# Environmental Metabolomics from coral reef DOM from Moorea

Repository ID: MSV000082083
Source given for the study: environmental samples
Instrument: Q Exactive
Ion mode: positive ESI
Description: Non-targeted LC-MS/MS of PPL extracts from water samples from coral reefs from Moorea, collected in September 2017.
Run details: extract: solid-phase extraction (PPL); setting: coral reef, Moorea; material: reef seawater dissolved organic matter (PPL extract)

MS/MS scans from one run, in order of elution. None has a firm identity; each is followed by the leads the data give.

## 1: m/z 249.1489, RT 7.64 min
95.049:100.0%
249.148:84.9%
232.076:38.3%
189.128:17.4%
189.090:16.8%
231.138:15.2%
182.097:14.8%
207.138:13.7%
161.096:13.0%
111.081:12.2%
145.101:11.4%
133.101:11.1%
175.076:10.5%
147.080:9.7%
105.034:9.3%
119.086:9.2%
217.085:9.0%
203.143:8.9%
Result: By mass alone: 145.101 C11H13+, 133.101 C10H13+, 119.086 C9H11+, 111.081 C7H11O+, 95.049 C6H7O+.

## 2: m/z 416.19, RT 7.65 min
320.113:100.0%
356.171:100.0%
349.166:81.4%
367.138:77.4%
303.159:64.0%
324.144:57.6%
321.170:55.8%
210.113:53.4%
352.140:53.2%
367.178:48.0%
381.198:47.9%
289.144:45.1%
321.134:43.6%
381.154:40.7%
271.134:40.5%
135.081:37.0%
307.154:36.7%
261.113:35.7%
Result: By mass alone: 135.081 C9H11O+.

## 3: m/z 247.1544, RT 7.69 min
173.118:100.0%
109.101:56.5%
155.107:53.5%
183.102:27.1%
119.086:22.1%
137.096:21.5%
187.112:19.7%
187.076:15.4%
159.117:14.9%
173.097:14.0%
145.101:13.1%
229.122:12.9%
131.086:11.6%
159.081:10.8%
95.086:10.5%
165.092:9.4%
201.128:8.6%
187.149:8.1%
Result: By mass alone: 173.118 C9H17O3+, 155.107 C9H15O2+, 109.101 C8H13+, 95.086 C7H11+.

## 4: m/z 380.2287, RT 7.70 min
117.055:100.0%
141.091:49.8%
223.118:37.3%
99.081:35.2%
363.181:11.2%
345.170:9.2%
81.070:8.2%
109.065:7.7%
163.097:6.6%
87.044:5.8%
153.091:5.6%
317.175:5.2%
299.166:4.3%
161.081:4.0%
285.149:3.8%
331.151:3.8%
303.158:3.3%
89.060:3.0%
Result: By mass alone: 163.097 C7H15O4+, 153.091 C9H13O2+, 141.091 C8H13O2+, 117.055 C5H9O3+, 109.065 C7H9O+, 99.081 C6H11O+, 87.044 C4H7O2+, 81.070 C6H9+.

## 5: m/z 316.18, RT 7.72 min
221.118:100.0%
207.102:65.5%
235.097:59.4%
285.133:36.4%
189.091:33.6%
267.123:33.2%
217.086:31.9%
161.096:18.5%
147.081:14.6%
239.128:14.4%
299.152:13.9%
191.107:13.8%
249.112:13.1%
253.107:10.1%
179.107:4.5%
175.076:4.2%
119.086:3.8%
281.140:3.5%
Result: Reads as calcium adduct ion (CaC14H30NO4+). Estimated probability 0.55.

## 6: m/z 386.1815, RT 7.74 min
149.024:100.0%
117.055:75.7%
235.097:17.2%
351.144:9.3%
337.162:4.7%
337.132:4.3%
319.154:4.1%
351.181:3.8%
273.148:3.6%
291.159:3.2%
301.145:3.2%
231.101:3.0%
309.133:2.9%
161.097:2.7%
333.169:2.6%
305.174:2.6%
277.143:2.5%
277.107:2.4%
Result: By mass alone: 117.055 C5H9O3+.

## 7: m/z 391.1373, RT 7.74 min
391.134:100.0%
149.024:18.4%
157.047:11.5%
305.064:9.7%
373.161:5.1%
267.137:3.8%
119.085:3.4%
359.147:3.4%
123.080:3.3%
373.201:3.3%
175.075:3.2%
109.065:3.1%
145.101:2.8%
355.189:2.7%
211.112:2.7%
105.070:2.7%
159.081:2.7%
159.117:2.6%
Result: By mass alone: 159.117 C12H15+, 145.101 C11H13+, 123.080 C8H11O+, 119.085 C9H11+, 109.065 C7H9O+, 105.070 C8H9+.

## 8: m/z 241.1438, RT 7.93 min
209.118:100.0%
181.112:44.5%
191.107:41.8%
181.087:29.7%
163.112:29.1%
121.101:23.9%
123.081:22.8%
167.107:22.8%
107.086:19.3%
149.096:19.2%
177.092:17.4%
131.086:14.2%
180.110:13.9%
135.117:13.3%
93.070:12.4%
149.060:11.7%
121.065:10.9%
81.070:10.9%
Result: By mass alone: 167.107 C10H15O2+, 163.112 C11H15O+, 149.096 C10H13O+, 135.117 C10H15+, 123.081 C8H11O+, 121.101 C9H13+, 121.065 C8H9O+, 107.086 C8H11+, 93.070 C7H9+, 81.070 C6H9+.

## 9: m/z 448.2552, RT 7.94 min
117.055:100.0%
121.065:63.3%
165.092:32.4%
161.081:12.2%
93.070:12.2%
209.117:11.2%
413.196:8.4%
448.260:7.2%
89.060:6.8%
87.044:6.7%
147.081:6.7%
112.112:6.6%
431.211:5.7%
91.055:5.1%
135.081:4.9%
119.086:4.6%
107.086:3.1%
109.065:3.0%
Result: By mass alone: 165.092 C10H13O2+, 161.081 C7H13O4+, 121.065 C8H9O+, 117.055 C5H9O3+, 112.112 C7H14N+, 93.070 C7H9+, 91.055 C7H7+, 89.060 C4H9O2+, 87.044 C4H7O2+.

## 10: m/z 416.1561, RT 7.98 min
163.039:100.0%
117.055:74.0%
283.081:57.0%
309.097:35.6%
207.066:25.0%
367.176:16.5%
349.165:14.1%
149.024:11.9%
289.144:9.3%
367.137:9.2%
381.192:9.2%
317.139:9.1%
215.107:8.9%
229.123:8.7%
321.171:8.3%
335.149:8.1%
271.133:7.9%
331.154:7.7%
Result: By mass alone: 117.055 C5H9O3+.

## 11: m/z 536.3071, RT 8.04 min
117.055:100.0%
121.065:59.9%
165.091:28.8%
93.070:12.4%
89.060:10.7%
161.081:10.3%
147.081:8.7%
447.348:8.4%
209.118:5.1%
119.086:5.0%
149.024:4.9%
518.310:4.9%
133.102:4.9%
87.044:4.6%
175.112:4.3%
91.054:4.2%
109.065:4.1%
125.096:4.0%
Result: By mass alone: 165.091 C10H13O2+, 161.081 C7H13O4+, 121.065 C8H9O+, 117.055 C5H9O3+, 93.070 C7H9+, 89.060 C4H9O2+.

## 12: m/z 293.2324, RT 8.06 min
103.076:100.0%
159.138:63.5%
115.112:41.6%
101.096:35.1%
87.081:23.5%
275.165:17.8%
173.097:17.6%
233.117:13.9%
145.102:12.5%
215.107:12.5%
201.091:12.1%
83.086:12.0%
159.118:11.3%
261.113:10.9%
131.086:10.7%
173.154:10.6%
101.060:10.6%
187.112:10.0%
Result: By mass alone: 173.154 C10H21O2+, 159.138 C9H19O2+, 115.112 C7H15O+, 103.076 C5H11O2+, 101.096 C6H13O+, 87.081 C5H11O+, 83.086 C6H11+.

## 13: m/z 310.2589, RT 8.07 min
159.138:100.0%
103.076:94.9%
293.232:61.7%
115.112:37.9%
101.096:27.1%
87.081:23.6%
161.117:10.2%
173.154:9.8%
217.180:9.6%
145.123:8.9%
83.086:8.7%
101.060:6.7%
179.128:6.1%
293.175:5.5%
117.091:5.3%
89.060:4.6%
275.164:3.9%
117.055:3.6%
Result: By mass alone: 103.076 C5H11O2+, 101.096 C6H13O+, 101.060 C5H9O2+, 87.081 C5H11O+, 83.086 C6H11+.

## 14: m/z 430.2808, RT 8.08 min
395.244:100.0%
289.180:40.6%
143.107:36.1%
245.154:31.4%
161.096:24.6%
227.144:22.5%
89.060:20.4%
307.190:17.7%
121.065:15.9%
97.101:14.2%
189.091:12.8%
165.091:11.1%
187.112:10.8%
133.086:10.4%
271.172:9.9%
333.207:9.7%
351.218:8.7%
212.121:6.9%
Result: By mass alone: 143.107 C8H15O2+, 133.086 C6H13O3+, 121.065 C8H9O+, 97.101 C7H13+, 89.060 C4H9O2+.

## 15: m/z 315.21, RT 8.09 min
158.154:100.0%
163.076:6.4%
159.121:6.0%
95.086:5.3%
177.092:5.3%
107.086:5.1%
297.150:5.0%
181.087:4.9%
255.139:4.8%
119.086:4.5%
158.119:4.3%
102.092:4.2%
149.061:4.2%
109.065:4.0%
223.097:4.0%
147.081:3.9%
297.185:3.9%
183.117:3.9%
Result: By mass alone: 158.154 C9H20NO+, 107.086 C8H11+, 95.086 C7H11+.

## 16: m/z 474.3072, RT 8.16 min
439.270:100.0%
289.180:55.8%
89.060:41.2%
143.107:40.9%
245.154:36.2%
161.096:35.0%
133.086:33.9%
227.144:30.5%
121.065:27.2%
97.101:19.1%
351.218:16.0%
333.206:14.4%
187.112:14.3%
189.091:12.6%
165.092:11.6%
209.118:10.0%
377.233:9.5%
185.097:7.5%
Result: By mass alone: 165.092 C10H13O2+, 143.107 C8H15O2+, 133.086 C6H13O3+, 121.065 C8H9O+, 97.101 C7H13+, 89.060 C4H9O2+.

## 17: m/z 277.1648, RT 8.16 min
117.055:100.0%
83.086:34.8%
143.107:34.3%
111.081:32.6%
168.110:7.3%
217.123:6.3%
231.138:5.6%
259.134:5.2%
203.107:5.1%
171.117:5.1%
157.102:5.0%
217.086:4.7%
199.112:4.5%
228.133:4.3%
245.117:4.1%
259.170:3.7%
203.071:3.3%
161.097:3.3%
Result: By mass alone: 143.107 C8H15O2+, 117.055 C5H9O3+, 111.081 C7H11O+, 83.086 C6H11+.

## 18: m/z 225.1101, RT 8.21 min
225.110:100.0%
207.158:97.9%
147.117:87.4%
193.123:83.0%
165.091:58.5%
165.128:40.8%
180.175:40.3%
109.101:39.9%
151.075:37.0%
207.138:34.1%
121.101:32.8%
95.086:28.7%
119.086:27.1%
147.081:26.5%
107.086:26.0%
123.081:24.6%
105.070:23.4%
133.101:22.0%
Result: By mass alone: 109.101 C8H13+, 95.086 C7H11+.

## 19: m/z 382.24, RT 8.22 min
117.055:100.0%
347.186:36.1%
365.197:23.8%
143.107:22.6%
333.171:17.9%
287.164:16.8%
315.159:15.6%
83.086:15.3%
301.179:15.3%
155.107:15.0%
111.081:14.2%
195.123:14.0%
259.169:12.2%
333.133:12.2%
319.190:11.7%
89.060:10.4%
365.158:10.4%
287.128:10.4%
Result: By mass alone: 155.107 C9H15O2+, 143.107 C8H15O2+, 117.055 C5H9O3+, 111.081 C7H11O+, 89.060 C4H9O2+, 83.086 C6H11+.

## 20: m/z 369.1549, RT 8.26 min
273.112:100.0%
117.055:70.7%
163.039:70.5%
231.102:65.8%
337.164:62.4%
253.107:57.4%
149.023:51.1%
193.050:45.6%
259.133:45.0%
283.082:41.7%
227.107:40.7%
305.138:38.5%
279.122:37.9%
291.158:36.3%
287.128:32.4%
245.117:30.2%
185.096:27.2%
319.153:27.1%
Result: By mass alone: 117.055 C5H9O3+.

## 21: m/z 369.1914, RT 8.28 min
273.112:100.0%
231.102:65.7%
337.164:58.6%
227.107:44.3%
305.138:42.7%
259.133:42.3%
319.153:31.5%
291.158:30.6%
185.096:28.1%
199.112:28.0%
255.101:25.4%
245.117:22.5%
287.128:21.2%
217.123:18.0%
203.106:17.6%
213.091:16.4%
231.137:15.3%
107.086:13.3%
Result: By mass alone: 107.086 C8H11+.

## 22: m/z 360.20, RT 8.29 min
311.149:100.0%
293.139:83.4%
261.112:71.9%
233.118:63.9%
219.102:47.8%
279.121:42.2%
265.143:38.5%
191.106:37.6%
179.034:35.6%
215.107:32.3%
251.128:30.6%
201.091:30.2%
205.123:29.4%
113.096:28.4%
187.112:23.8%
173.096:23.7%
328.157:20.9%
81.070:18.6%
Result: By mass alone: 113.096 C7H13O+, 81.070 C6H9+.

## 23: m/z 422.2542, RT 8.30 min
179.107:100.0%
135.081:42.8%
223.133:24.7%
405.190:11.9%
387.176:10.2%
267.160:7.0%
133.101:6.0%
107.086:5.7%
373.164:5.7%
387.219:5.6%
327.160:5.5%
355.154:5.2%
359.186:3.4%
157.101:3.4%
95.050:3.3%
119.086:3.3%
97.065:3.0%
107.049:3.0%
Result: By mass alone: 135.081 C9H11O+, 133.101 C10H13+, 107.086 C8H11+.

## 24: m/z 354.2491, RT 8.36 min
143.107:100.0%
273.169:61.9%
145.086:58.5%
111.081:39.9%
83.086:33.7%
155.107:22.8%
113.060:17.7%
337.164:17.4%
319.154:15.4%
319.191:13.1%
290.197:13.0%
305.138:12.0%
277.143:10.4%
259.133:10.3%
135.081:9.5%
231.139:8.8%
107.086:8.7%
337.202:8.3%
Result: By mass alone: 145.086 C7H13O3+, 143.107 C8H15O2+, 135.081 C9H11O+, 113.060 C6H9O2+, 111.081 C7H11O+, 107.086 C8H11+, 83.086 C6H11+.

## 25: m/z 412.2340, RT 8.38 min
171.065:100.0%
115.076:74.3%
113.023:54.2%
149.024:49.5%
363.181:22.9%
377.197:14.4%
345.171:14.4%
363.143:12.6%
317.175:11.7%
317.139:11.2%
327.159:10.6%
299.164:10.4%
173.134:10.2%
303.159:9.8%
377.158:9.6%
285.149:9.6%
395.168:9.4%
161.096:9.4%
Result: By mass alone: 171.065 C8H11O4+, 115.076 C6H11O2+, 113.023 C5H5O3+.
